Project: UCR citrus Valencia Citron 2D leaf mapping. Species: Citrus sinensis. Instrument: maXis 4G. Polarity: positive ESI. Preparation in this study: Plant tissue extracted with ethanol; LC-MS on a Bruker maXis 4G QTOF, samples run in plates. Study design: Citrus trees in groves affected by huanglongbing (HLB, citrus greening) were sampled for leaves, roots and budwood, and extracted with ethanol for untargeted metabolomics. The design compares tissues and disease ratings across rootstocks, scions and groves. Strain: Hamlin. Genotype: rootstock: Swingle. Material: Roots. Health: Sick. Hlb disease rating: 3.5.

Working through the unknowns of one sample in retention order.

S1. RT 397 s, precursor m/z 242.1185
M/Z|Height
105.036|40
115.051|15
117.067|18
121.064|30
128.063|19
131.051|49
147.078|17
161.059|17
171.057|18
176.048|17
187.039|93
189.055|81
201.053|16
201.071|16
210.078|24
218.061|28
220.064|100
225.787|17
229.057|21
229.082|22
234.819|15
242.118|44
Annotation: Composition C15H16NO2+; not identified further. This scan alone may not settle the call. Some main peaks are unassigned, so the spectrum may be mixed.

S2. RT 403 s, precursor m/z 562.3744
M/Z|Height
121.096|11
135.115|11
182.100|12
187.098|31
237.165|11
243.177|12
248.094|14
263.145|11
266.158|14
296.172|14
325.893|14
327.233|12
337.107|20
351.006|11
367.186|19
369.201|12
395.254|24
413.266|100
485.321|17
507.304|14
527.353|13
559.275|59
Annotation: Ion formula probably C32H52NO7+. Some main peaks are unassigned, so the spectrum may be mixed.

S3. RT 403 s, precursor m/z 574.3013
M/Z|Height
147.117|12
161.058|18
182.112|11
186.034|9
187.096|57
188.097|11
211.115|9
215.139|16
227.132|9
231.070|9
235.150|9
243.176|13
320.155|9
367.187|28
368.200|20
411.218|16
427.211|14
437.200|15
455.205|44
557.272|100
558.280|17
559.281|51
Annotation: Neutral losses: NH3 to 557.272. Formula: undetermined. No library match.

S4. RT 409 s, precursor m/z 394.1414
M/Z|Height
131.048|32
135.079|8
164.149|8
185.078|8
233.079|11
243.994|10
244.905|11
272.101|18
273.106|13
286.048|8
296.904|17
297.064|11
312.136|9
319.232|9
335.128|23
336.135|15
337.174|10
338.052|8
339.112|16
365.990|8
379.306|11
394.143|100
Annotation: Formula: undetermined. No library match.

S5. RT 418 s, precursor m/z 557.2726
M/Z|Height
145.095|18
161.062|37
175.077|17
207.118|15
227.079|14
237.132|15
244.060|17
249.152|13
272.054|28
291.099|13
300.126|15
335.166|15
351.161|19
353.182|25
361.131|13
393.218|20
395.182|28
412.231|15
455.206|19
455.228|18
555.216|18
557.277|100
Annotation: Formula: undetermined. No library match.

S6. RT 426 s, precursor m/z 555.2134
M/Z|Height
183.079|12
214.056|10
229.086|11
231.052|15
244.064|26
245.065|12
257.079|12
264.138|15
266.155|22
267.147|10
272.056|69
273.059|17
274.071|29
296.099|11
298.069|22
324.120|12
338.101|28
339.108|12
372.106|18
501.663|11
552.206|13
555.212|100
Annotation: Formula candidates: C32H31N2O7+ (92% of fragment height); C24H35N4O9S+ (92% of fragment height). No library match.

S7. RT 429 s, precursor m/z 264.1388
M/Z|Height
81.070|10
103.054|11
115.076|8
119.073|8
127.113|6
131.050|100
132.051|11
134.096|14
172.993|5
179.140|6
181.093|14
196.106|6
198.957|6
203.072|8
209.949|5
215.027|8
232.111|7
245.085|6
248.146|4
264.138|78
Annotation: C18H18NO+; most likely C18H17NO as [M+H]+. No structure assigned.
Structure candidates for C18H17NO [M+H]+, most likely first: N-methyl-3-phenyl-N-[(Z)-2-phenylethenyl]prop-2-enamide, CN(C=Cc1ccccc1)C(=O)C=Cc1ccccc1: 49%; not listed: 51%
Peak formulas, by exact mass: 81.070 C6H9+ (C12H9NO lost); 103.054 C8H7+ (C10H11NO lost); 131.050 C9H7O+ (C9H11N lost); 134.096 C9H12N+ (C9H6O lost); 232.111 C17H14N+ (CH4O lost); 264.138 precursor

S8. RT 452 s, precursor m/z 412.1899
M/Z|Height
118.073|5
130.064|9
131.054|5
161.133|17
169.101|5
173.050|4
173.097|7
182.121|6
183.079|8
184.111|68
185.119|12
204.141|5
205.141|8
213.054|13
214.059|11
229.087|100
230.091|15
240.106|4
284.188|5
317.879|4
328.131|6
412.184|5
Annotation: Small ions: 161.133 C12H17+. Formula candidates: C19H30N3O5S+ (97% of fragment height). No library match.

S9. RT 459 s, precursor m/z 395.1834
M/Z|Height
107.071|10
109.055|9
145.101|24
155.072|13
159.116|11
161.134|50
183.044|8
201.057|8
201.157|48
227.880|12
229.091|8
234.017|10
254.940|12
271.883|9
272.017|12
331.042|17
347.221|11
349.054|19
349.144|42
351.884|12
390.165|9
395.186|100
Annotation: Ion formula probably C22H28NaO5+. This ion alone may not settle the call.

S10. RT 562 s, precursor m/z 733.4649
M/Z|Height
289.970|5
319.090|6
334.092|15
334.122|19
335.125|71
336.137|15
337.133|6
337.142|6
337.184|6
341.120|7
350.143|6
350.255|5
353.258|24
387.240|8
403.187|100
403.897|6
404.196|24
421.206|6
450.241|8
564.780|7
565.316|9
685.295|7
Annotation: Formula candidates: C38H70O11P+ (90% of fragment height). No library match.

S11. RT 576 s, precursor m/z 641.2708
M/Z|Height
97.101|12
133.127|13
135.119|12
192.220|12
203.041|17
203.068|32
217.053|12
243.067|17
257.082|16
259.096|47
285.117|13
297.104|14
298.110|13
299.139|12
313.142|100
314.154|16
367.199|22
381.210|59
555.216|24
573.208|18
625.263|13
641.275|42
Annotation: Neutral losses: C5H8 to 573.208. Small ions: 97.101 C7H13+. Formula: undetermined. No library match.

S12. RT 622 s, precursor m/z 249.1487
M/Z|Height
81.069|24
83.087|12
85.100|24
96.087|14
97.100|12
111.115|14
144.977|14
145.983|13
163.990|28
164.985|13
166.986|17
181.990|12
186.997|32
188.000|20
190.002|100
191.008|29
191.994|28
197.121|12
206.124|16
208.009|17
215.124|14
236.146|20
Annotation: Ion formula probably C15H21O3+. Some main peaks are unassigned, so the spectrum may be mixed.

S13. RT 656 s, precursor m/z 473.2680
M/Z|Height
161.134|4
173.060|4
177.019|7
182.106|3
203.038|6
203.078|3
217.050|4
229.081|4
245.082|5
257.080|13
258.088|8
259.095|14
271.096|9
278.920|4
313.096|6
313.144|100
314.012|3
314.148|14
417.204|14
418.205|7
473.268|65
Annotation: Neutral losses: C4H8 to 417.204. Formula candidates: C23H41N2O6S+ (89% of fragment height). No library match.

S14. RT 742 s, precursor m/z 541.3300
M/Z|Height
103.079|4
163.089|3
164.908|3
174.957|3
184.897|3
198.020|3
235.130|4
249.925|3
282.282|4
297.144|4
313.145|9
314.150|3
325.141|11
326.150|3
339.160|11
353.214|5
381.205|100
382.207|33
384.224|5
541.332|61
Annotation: Formula candidates: C28H49N2O6S+ (86% of fragment height). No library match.

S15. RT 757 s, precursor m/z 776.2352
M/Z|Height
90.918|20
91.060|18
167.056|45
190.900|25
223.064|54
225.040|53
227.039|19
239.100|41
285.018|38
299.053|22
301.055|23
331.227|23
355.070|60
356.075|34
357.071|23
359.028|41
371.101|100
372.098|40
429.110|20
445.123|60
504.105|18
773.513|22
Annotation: Reads as siloxane background ion. This scan alone may not settle the call.

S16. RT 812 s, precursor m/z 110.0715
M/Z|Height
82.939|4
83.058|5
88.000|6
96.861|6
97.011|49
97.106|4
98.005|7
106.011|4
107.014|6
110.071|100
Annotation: C5H8N3+; most likely C5H7N3 as [M+H]+. No structure assigned.

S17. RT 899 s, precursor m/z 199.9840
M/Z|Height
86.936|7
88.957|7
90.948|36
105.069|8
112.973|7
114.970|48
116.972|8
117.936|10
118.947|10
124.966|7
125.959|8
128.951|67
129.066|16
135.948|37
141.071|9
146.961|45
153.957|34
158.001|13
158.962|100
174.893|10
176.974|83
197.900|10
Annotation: Reads as inorganic or metal-containing ion.

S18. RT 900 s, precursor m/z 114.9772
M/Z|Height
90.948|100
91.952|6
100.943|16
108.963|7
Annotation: Reads as inorganic or metal-containing ion.
